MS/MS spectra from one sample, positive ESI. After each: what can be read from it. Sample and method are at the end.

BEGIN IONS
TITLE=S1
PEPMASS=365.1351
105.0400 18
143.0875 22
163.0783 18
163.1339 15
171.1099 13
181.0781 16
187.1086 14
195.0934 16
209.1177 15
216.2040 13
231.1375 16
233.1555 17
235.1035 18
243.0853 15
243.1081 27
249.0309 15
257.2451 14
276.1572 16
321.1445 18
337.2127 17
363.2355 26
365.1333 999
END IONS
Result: Tentative composition C20H22NaO5+. This ion alone may not settle the call. Retention 334 s.

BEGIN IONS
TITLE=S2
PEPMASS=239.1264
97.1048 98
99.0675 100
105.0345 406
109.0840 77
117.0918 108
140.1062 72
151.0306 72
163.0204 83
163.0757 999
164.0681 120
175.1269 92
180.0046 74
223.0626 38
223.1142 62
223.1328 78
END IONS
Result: C13H19O4+; most likely C13H18O4 as [M+H]+. No structure assigned. This scan alone may not settle the call. (p = 0.93). Retention 322 s.
Structure candidates for C13H18O4 [M+H]+, most likely first: 1-(2-hydroxypropoxy)propan-2-yl benzoate, CC(O)COCC(C)OC(=O)c1ccccc1 (0.17) | 1-(1-hydroxypropan-2-yloxy)propan-2-yl benzoate, CC(CO)OCC(C)OC(=O)c1ccccc1 (0.08) | 2-(2-hydroxypropoxy)propyl benzoate, CC(O)COC(C)COC(=O)c1ccccc1 (0.08) | 3-(3-hydroxypropoxy)propyl benzoate, O=C(OCCCOCCCO)c1ccccc1 (0.05) | 2-(1-hydroxypropan-2-yloxy)propyl benzoate, CC(CO)OC(C)COC(=O)c1ccccc1 (0.04) | other (0.58)
Peak formulas, by exact mass: m/z 105.0345 C7H5O+ | m/z 117.0918 C6H13O2+ | m/z 163.0757 C10H11O2+

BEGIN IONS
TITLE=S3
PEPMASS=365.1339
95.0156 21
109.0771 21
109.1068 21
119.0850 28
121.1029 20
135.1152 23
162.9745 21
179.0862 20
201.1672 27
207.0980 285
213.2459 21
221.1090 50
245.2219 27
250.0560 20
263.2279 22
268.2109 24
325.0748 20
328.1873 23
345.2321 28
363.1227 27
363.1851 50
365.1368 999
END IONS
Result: Likely Di(propylene glycol) dibenzoate, CC(COCC(C)OC(=O)c1ccccc1)OC(=O)c1ccccc1 or a close isomer (C20H22O5, [M+Na]+). This ion alone may not settle the call. (p = 0.70). Retention 331 s.
Peak formulas, by exact mass: m/z 119.0850 C9H11+ | m/z 121.1029 C9H13+ | m/z 179.0862 C14H11+ | m/z 207.0980 C10H16NaO3+ | m/z 365.1368 C20H22NaO5+ precursor

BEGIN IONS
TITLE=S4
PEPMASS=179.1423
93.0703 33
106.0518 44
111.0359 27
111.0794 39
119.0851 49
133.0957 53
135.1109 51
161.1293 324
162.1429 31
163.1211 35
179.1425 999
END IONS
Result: Tentative composition C12H19O+. Retention 336 s.

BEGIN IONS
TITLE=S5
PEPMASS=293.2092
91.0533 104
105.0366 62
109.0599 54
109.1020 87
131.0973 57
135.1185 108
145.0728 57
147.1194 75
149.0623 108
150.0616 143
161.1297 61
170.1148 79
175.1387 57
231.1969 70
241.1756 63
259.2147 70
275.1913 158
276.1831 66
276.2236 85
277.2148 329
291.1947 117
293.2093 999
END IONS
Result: Ion formula C18H29O3+; adduct and structure open. This scan alone may not settle the call. Retention 333 s.

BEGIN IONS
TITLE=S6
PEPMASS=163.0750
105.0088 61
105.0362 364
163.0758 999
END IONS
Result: Ion formula C10H11O2+; adduct and structure open. This scan alone may not settle the call. Retention 338 s.

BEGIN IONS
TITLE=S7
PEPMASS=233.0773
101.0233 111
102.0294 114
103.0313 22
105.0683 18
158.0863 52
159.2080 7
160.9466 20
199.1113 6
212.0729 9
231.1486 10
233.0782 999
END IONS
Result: C11H14NaO4+; most likely C11H14O4 as [M+Na]+. No structure assigned. This ion alone may not settle the call. (p = 0.82). Retention 338 s.
Peak formulas, by exact mass: m/z 101.0233 C4H5O3+ | m/z 233.0782 C11H14NaO4+ precursor

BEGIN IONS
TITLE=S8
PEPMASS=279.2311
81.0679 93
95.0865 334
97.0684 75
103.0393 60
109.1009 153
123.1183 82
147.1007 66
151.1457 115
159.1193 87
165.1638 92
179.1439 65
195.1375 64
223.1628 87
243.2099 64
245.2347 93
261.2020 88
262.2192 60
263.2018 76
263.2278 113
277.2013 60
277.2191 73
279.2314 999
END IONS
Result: Ion formula C18H31O2+; adduct and structure open. Retention 338 s.

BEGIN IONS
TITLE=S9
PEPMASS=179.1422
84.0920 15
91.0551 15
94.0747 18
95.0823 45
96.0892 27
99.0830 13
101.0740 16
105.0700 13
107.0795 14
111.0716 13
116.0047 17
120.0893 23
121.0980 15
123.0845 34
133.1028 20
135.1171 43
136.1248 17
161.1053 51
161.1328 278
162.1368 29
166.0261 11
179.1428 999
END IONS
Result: C12H19O+; most likely C12H18O as [M+H]+. No structure assigned. (p = 0.82). Retention 331 s.
Structure candidates for C12H18O [M+H]+, most likely first: 2-cyclohexylidenecyclohexan-1-one, O=C1CCCCC1=C1CCCCC1 (0.10) | 7,8a-dimethyl-2,3,4,4a,5,8-hexahydronaphthalen-1-one, CC1=CCC2CCCC(=O)C2(C)C1 (0.04) | Bicyclo[4.3.0]nonan-2-one, 8-isopropylidene-, CC(C)=C1CC2CCCC(=O)C2C1 (0.03) | other (0.83)
Peak formulas, by exact mass: m/z 91.0551 C7H7+ | m/z 105.0700 C8H9+ | m/z 133.1028 C10H13+ | m/z 135.1171 C10H15+ | m/z 161.1328 C12H17+ | m/z 179.1428 C12H19O+ precursor

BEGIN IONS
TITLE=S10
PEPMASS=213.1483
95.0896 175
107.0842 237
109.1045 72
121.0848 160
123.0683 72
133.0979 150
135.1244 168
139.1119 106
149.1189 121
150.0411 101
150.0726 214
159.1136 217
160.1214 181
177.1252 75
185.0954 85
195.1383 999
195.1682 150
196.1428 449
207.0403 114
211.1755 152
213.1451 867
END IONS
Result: Precursor loses H2O to 195.1383. Small ions: 121.0848 C5H13O3+. Formula: undetermined. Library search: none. Retention 322 s.

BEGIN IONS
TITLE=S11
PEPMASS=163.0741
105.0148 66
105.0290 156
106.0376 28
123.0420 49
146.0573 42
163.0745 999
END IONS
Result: Ion formula C10H11O2+; adduct and structure open. This scan alone may not settle the call. Retention 337 s.

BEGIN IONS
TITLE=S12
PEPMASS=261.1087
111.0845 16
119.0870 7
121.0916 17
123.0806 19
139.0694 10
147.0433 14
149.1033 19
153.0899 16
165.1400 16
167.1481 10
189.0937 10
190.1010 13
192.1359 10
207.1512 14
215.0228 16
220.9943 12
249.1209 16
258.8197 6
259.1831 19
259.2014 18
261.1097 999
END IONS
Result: Ion formula C13H18NaO4+; adduct and structure open. This ion alone may not settle the call. Retention 330 s.

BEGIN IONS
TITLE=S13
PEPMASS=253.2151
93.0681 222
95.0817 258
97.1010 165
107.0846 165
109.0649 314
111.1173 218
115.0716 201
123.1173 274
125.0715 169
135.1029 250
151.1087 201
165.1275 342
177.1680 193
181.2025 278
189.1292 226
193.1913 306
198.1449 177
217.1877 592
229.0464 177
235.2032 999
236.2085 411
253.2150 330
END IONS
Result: Ion formula C16H29O2+; adduct and structure open. This scan alone may not settle the call. Retention 334 s.

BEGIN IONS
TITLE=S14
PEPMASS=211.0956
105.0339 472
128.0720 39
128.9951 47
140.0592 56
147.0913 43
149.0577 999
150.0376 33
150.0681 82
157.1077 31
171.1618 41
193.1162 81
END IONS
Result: Ion formula C11H15O4+; adduct and structure open. This scan alone may not settle the call. Some main peaks are unassigned, so the spectrum may be mixed. Retention 336 s.

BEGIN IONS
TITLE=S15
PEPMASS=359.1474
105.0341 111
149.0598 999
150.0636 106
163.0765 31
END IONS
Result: [M+H]+ of C20H22O6, probably Triethylene glycol dibenzoate, O=C(OCCOCCOCCOC(=O)c1ccccc1)c1ccccc1. (p = 0.89). Retention 327 s.
Structure candidates for C20H22O6 [M+H]+, most likely first: Triethylene glycol dibenzoate, O=C(OCCOCCOCCOC(=O)c1ccccc1)c1ccccc1 (0.89) | other (0.11)
Peak formulas, by exact mass: m/z 105.0341 C7H5O+ benzoyl | m/z 149.0598 C9H9O2+ (*CCOC(=O)c1ccccc1)

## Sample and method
Organism or sample type: Homo sapiens
Acquired on: maXis
Study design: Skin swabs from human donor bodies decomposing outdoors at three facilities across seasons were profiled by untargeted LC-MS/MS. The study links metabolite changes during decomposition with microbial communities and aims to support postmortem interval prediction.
Extract: 80% methanol
Treatment: decomposition of donor body outdoors
Clinical group: deceased
Material: skin swab
Method: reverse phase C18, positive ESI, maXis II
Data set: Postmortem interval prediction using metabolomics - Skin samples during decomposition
